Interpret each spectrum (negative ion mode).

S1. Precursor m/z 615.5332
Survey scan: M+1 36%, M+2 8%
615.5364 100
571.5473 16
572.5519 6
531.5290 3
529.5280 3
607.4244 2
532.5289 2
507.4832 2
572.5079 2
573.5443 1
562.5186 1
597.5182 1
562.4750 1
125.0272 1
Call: Tentative composition C40H71O4-. A better scan would help confirm this. RT 423 s. CE 20.

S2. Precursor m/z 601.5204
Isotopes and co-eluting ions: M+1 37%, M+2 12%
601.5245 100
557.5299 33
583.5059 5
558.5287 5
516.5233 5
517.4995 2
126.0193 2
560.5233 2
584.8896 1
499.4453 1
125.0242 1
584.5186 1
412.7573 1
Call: Losses from the precursor: CO2 to 557.5299. Candidate ion formulas, none certain: C39H69O4-, score 0.94. The first would be C39H70O4 as [M-H]-. Under C39H69O4-: assigned ions: 583.5059 C39H67O3-, 557.5299 C38H69O2-, 517.4995 C35H65O2-. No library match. RT 408 s. CE 20.

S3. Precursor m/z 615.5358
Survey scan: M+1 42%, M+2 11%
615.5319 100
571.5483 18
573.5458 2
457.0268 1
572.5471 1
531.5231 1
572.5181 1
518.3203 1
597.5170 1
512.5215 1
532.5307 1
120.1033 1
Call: Tentative composition C40H71O4-. A better scan would help confirm this. Confidence 0.74. RT 425 s. CE 20.
Structure candidates for C40H72O4 [M-H]-, most likely first: 18% CC(CCCC(C)C1CCC(CCCC(C)CC(=O)O)C1)CCC(C)CCCC(C)C1CCC(C2CCC(CC(=O)O)C2)C1 | 6% 2,3-bis(octadec-1-enyl)but-2-enedioic acid, CCCCCCCCCCCCCCCCC=CC(C(=O)O)=C(C=CCCCCCCCCCCCCCCCC)C(=O)O | 76% other
Assigned peaks: m/z 571.5483 C39H71O2- (loss of CO2) | m/z 615.5319 precursor

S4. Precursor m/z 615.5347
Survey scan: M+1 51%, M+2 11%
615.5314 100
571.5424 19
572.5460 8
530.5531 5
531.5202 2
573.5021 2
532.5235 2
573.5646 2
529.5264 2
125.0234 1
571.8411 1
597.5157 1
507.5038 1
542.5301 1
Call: Tentative composition C40H71O4-. A better scan would help confirm this. Confidence 0.74. RT 422 s. CE 20.
Structure candidates for C40H72O4 [M-H]-, most likely first: 18% CC(CCCC(C)C1CCC(CCCC(C)CC(=O)O)C1)CCC(C)CCCC(C)C1CCC(C2CCC(CC(=O)O)C2)C1 | 6% 2,3-bis(octadec-1-enyl)but-2-enedioic acid, CCCCCCCCCCCCCCCCC=CC(C(=O)O)=C(C=CCCCCCCCCCCCCCCCC)C(=O)O | 76% other
Assigned peaks: m/z 125.0234 C6H5O3- | m/z 571.5424 C39H71O2- (loss of CO2) | m/z 615.5314 precursor

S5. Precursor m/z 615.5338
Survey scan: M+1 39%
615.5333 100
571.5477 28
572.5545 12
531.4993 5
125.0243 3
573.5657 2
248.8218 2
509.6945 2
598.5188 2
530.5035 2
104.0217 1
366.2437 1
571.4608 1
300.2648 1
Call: Tentative composition C40H71O4-. A better scan would help confirm this. Confidence 0.74. RT 421 s. CE 20.
Structure candidates for C40H72O4 [M-H]-, most likely first: 18% CC(CCCC(C)C1CCC(CCCC(C)CC(=O)O)C1)CCC(C)CCCC(C)C1CCC(C2CCC(CC(=O)O)C2)C1 | 6% 2,3-bis(octadec-1-enyl)but-2-enedioic acid, CCCCCCCCCCCCCCCCC=CC(C(=O)O)=C(C=CCCCCCCCCCCCCCCCC)C(=O)O | 76% other
Assigned peaks: m/z 125.0243 C6H5O3- | m/z 571.5477 C39H71O2- (loss of CO2) | m/z 615.5333 precursor

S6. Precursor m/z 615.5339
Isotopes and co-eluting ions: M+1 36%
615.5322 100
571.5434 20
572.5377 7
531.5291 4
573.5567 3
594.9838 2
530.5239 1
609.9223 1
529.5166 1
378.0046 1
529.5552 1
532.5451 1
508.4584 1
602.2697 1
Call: Tentative composition C40H71O4-. A better scan would help confirm this. Confidence 0.74. RT 424 s. CE 20.
Structure candidates for C40H72O4 [M-H]-, most likely first: 18% CC(CCCC(C)C1CCC(CCCC(C)CC(=O)O)C1)CCC(C)CCCC(C)C1CCC(C2CCC(CC(=O)O)C2)C1 | 6% 2,3-bis(octadec-1-enyl)but-2-enedioic acid, CCCCCCCCCCCCCCCCC=CC(C(=O)O)=C(C=CCCCCCCCCCCCCCCCC)C(=O)O | 76% other
Assigned peaks: m/z 571.5434 C39H71O2- (loss of CO2) | m/z 615.5322 precursor

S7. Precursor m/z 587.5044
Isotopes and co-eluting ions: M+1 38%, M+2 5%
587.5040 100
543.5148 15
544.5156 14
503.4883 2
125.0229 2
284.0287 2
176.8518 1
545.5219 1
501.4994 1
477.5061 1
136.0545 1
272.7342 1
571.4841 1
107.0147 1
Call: Ion formula C38H67O4-; adduct and structure open. A better scan would help confirm this. RT 398 s. CE 20.

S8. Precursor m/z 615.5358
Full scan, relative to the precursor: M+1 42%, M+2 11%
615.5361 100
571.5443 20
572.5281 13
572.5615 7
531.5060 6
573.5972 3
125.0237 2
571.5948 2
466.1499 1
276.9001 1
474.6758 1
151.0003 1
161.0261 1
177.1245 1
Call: Tentative composition C40H71O4-. A better scan would help confirm this. RT 425 s. CE 20.

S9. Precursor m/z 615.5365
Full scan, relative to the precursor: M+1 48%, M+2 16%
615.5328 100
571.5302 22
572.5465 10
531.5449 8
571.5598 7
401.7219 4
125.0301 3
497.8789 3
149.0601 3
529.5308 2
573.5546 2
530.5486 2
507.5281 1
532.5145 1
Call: Tentative composition C40H71O4-. A better scan would help confirm this. RT 422 s. CE 20.

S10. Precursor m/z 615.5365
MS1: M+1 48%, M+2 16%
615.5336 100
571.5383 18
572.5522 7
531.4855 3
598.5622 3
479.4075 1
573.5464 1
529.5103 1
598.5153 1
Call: Tentative composition C40H71O4-. A better scan would help confirm this. RT 422 s. CE 20.

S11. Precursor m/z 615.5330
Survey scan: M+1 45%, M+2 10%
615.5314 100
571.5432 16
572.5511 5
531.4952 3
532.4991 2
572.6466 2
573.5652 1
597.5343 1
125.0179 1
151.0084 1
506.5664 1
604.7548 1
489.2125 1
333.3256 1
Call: Tentative composition C40H71O4-. A better scan would help confirm this. Confidence 0.74. RT 424 s. CE 20.
Structure candidates for C40H72O4 [M-H]-, most likely first: 18% CC(CCCC(C)C1CCC(CCCC(C)CC(=O)O)C1)CCC(C)CCCC(C)C1CCC(C2CCC(CC(=O)O)C2)C1 | 6% 2,3-bis(octadec-1-enyl)but-2-enedioic acid, CCCCCCCCCCCCCCCCC=CC(C(=O)O)=C(C=CCCCCCCCCCCCCCCCC)C(=O)O | 76% other
Assigned peaks: m/z 531.4952 C39H63- (loss of CH8O4) | m/z 532.4991 C39H64-• | m/z 571.5432 C39H71O2- (loss of CO2) | m/z 615.5314 precursor

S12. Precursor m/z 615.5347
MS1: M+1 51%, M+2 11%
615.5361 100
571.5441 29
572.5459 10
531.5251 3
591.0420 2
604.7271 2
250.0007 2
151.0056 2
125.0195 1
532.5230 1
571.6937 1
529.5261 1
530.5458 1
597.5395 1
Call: Tentative composition C40H71O4-. A better scan would help confirm this. Confidence 0.74. RT 422 s. CE 20.
Structure candidates for C40H72O4 [M-H]-, most likely first: 18% CC(CCCC(C)C1CCC(CCCC(C)CC(=O)O)C1)CCC(C)CCCC(C)C1CCC(C2CCC(CC(=O)O)C2)C1 | 6% 2,3-bis(octadec-1-enyl)but-2-enedioic acid, CCCCCCCCCCCCCCCCC=CC(C(=O)O)=C(C=CCCCCCCCCCCCCCCCC)C(=O)O | 76% other
Assigned peaks: m/z 571.5441 C39H71O2- (loss of CO2) | m/z 615.5361 precursor

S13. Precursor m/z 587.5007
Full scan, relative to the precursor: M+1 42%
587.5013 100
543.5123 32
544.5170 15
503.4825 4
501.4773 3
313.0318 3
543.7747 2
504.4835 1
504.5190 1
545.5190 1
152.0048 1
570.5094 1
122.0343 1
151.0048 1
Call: Likely formula C38H68O4 ([M-H]-, ion C38H67O4-). A better scan would help confirm this. Confidence 0.89. RT 397 s. CE 20.
Assigned peaks: m/z 503.4825 C34H63O2- (loss of C4H4O2) | m/z 543.5123 C37H67O2- (loss of CO2) | m/z 587.5013 precursor

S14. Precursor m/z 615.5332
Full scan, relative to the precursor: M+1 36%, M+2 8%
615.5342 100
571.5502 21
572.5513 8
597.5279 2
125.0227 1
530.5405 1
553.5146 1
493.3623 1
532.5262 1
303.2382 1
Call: Tentative composition C40H71O4-. A better scan would help confirm this. RT 423 s. CE 20.

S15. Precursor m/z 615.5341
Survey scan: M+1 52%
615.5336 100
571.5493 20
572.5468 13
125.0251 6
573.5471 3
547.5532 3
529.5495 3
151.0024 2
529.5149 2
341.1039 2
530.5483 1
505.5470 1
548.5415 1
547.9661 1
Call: Tentative composition C40H71O4-. A better scan would help confirm this. RT 423 s. CE 20.

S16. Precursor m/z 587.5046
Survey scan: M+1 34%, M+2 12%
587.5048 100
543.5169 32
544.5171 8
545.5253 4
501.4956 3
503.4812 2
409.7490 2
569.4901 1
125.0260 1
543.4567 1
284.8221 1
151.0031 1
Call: Likely formula C38H68O4 ([M-H]-, ion C38H67O4-). A better scan would help confirm this. Confidence 0.89. RT 397 s. CE 20.
Assigned peaks: m/z 503.4812 C34H63O2- (loss of C4H4O2) | m/z 543.5169 C37H67O2- (loss of CO2) | m/z 587.5048 precursor

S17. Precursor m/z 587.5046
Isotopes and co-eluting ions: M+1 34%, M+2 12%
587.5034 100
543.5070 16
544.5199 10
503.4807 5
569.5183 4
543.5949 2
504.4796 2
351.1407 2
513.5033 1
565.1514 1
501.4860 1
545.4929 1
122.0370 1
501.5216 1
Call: Ion formula C38H67O4-; adduct and structure open. A better scan would help confirm this. RT 398 s. CE 20.

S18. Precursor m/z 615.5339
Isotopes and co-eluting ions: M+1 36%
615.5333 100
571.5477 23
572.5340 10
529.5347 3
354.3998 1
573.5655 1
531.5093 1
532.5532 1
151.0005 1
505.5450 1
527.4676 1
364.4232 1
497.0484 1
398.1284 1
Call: Reads as inorganic or metal-containing ion. Confidence 0.80. RT 424 s. CE 20.

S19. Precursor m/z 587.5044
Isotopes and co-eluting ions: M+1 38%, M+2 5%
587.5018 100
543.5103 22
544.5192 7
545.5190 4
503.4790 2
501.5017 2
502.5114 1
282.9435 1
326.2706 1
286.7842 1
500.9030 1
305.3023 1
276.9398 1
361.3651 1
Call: Ion formula C38H67O4-; adduct and structure open. A better scan would help confirm this. RT 399 s. CE 20.

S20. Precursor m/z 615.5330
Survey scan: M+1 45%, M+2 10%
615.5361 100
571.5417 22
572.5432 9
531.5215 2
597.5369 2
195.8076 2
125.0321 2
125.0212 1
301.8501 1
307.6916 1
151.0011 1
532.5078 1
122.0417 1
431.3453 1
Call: Tentative composition C40H71O4-. A better scan would help confirm this. RT 424 s. CE 20.

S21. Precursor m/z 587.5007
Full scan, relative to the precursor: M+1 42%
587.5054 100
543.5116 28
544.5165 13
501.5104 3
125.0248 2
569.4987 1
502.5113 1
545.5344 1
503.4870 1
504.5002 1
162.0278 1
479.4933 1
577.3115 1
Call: Likely formula C38H68O4 ([M-H]-, ion C38H67O4-). A better scan would help confirm this. Confidence 0.89. RT 397 s. CE 20.
Assigned peaks: m/z 125.0248 C6H5O3- | m/z 543.5116 C37H67O2- (loss of CO2) | m/z 587.5054 precursor

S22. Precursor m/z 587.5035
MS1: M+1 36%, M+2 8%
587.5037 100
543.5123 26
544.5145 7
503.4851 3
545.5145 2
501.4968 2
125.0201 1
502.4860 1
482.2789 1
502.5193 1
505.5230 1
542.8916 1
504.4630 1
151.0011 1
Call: Likely formula C38H68O4 ([M-H]-, ion C38H67O4-). A better scan would help confirm this. Confidence 0.89. RT 397 s. CE 20.
Assigned peaks: m/z 503.4851 C34H63O2- (loss of C4H4O2) | m/z 543.5123 C37H67O2- (loss of CO2) | m/z 587.5037 precursor

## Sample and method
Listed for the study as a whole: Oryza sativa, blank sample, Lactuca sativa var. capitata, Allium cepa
Mass spectrometer: Waters Xevo G2 Q-Tof
Sample: organism: Allium cepa; tissue: bulb
Study: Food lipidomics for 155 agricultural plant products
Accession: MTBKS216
